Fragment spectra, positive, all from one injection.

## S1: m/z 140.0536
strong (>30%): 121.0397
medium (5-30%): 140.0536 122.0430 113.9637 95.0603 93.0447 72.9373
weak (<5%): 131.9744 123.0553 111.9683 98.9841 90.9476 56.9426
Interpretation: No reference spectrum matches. No formula scored well. Eluted at 20 s.

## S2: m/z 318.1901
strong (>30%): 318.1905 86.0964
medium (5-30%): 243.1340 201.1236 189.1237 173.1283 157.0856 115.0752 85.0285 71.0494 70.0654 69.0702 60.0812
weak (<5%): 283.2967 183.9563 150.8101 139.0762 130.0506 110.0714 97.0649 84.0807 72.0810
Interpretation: Tentative composition C15H28NO6+. A better scan would help confirm this. (p = 0.74). Eluted at 39 s.
Annotated peaks: 318.1905 = C15H28NO6+ (precursor); 157.0856 = C8H13O3+ loss of C7H15NO3; 139.0762 = C8H11O2+ loss of C7H17NO4; 115.0752 = C6H11O2+; 97.0649 = C6H9O+; 86.0964 = C5H12N+; 85.0285 = C4H5O2+; 71.0494 = C4H7O+; 70.0654 = C4H8N+; 69.0702 = C5H9+; 60.0812 = C3H10N+

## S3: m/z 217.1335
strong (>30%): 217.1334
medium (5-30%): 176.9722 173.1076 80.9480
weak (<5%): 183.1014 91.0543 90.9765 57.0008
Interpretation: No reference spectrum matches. No formula scored well. By mass alone: 173.1076 C11H13N2+, 91.0543 C7H7+. Often a marker: 91.0543 (benzyl or tropylium); isomers are possible. Eluted at 93 s.

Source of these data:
Organism or sample type: Mus sp.
MS platform: Q Exactive
Material: small intestine lumen contents
Project: Mice GI lumen contents
Repository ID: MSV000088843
